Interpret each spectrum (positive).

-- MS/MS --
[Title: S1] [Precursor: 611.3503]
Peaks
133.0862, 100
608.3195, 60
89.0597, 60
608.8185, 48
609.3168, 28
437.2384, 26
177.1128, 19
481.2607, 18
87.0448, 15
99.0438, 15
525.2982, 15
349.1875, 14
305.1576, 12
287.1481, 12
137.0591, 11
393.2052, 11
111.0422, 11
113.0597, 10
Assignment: Fragments with one fitting formula: 133.0862 C6H13O3+, 89.0597 C4H9O2+, 87.0448 C4H7O2+. Commonly read as 133.0862 (polyethylene glycol unit), 89.0597 (polyethylene glycol unit), though other structures fit. Eluted at 230 s.

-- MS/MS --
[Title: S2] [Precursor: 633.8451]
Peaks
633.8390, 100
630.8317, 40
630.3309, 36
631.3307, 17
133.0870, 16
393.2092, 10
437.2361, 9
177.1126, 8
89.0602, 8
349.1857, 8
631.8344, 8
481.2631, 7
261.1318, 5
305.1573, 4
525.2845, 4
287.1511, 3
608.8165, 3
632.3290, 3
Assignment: Fragments with one fitting formula: 89.0602 C4H9O2+. Commonly read as 89.0602 (polyethylene glycol unit), though other structures fit. Eluted at 231 s.

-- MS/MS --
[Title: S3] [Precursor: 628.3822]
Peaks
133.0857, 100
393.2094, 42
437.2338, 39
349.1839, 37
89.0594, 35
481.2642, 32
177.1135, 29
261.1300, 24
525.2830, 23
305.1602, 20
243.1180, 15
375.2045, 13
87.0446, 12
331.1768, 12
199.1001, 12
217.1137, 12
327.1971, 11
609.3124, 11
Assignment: Fragments with one fitting formula: 89.0594 C4H9O2+, 87.0446 C4H7O2+. Commonly read as 89.0594 (polyethylene glycol unit), though other structures fit. Eluted at 231 s.

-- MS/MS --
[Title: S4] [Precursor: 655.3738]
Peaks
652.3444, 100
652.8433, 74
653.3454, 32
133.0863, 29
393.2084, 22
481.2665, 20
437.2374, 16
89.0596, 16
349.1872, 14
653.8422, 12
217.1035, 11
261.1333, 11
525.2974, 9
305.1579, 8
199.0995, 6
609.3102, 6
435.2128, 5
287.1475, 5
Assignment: Fragments with one fitting formula: 133.0863 C6H13O3+, 89.0596 C4H9O2+. Commonly read as 133.0863 (polyethylene glycol unit), 89.0596 (polyethylene glycol unit), though other structures fit. Eluted at 233 s.

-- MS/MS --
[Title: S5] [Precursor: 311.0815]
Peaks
156.0770, 100 "C6H10N3O2+ (piece *Nc1cc(OC)nc(OC)n1)"
156.0118, 35 "C6H6NO2S+ (piece *S(=O)(=O)c1ccc(N)cc1)"
108.0445, 35 "C6H6NO+"
92.0499, 17 "C6H6N+ (piece *c1ccc(N)cc1)"
311.0819, 17 "C12H15N4O4S+ (precursor)"
154.0618, 11 "C6H8N3O2+ (piece *Nc1cc(OC)nc(OC)n1)"
245.1038, 10 "C12H13N4O2+"
155.0681, 8
218.0236, 8 "C6H8N3O4S+ (piece *S(=O)(=O)Nc1cc(OC)nc(OC)n1)"
173.0588, 8
157.0800, 7
127.0505, 5 "C5H7N2O2+"
230.0806, 4
141.0528, 4
110.0601, 3
125.0596, 3
157.0155, 2
93.0544, 2
Assignment: [M+H]+ of C12H14N4O4S, probably Sulfadimethoxine, COc1cc(NS(=O)(=O)c2ccc(N)cc2)nc(OC)n1. Likely class: Benzene and substituted derivatives. Confidence 0.79. Eluted at 233 s.
Candidates for C12H14N4O4S [M+H]+, with the chance of each: Sulfadimethoxine, COc1cc(NS(=O)(=O)c2ccc(N)cc2)nc(OC)n1 79%; sulphamoprine, COc1cc(OC)nc(NS(=O)(=O)c2ccc(N)cc2)n1 9%; Sulfadoxine, COc1ncnc(NS(=O)(=O)c2ccc(N)cc2)c1OC 5%; not listed 7%

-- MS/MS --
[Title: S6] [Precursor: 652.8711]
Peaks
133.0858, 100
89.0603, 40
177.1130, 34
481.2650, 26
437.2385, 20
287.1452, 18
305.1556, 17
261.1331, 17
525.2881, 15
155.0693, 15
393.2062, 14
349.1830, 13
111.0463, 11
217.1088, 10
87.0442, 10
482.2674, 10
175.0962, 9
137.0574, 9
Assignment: Fragments with one fitting formula: 89.0603 C4H9O2+, 87.0442 C4H7O2+. Commonly read as 89.0603 (polyethylene glycol unit), though other structures fit. Eluted at 234 s.

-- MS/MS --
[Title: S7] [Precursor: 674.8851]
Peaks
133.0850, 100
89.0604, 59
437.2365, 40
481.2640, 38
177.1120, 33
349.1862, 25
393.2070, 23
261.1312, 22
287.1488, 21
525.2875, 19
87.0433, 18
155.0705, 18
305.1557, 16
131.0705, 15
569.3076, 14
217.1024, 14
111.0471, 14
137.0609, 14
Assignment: Fragments with one fitting formula: 155.0705 C8H11O3+, 131.0705 C6H11O3+, 89.0604 C4H9O2+, 87.0433 C4H7O2+. Commonly read as 89.0604 (polyethylene glycol unit), though other structures fit. Eluted at 235 s.

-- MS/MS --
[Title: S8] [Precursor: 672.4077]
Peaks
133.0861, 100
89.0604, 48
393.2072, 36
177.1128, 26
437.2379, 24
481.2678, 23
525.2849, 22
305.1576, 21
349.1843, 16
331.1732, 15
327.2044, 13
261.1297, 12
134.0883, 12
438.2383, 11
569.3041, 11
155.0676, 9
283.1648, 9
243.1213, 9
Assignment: Fragments with one fitting formula: 133.0861 C6H13O3+, 89.0604 C4H9O2+. Commonly read as 133.0861 (polyethylene glycol unit), 89.0604 (polyethylene glycol unit), though other structures fit. Eluted at 235 s.

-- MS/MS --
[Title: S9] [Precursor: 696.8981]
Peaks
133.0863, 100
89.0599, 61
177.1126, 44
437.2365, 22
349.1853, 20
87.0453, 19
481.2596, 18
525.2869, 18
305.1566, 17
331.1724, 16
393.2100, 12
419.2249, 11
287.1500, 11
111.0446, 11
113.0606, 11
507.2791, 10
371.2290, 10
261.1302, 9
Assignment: Fragments with one fitting formula: 133.0863 C6H13O3+, 113.0606 C6H9O2+, 111.0446 C6H7O2+, 89.0599 C4H9O2+. Commonly read as 133.0863 (polyethylene glycol unit), 89.0599 (polyethylene glycol unit), though other structures fit. Eluted at 236 s.

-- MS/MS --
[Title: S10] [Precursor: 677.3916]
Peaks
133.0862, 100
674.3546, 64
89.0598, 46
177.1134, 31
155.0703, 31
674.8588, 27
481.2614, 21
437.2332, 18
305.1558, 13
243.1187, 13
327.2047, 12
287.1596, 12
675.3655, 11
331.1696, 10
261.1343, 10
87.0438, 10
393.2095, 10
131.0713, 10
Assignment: Fragments with one fitting formula: 133.0862 C6H13O3+, 89.0598 C4H9O2+, 87.0438 C4H7O2+. Commonly read as 133.0862 (polyethylene glycol unit), 89.0598 (polyethylene glycol unit), though other structures fit. Eluted at 237 s.

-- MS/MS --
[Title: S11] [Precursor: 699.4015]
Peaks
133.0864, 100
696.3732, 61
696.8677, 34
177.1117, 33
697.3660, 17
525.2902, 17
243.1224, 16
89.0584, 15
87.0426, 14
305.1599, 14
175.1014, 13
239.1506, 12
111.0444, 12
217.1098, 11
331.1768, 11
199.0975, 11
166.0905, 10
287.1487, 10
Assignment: Fragments with one fitting formula: 133.0864 C6H13O3+, 111.0444 C6H7O2+. Commonly read as 133.0864 (polyethylene glycol unit), though other structures fit. Eluted at 238 s.

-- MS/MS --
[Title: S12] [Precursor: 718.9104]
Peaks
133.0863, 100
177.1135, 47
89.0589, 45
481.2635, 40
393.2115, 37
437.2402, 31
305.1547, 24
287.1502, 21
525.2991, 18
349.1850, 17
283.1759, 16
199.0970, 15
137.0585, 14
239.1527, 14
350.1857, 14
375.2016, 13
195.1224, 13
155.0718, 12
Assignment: Fragments with one fitting formula: 133.0863 C6H13O3+, 89.0589 C4H9O2+. Commonly read as 133.0863 (polyethylene glycol unit), 89.0589 (polyethylene glycol unit), though other structures fit. Eluted at 239 s.

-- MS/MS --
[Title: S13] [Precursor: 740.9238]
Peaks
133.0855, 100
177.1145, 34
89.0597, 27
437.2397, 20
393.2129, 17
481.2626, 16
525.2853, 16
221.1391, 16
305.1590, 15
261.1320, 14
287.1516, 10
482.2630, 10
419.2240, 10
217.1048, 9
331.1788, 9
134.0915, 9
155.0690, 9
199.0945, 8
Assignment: Fragments with one fitting formula: 89.0597 C4H9O2+. Commonly read as 89.0597 (polyethylene glycol unit), though other structures fit. Eluted at 240 s.

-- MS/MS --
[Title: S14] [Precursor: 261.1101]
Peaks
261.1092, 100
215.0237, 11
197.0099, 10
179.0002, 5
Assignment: The ion is C13H18NaO4+. This ion alone may not settle the call. Eluted at 277 s.

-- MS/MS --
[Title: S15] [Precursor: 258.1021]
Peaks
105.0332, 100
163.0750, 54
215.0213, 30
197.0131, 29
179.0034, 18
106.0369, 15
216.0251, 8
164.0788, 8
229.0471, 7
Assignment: Reads as calcium adduct ion (CaC10H20NO4+). Confidence 0.52. Eluted at 278 s.

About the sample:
Organism: Leptospira
Instrument: maXis
Study design: Three Leptospira strains were grown in two media, a minimal medium and a medium with vitamin B12, to compare their metabolite profiles. Blanks and standard mixes were run alongside the cultures.
Strain: Paris
Method: C18 LC-MS/MS positive mode, maXis
Medium: medium with vitamin B12
Study: Leptospira-media-test
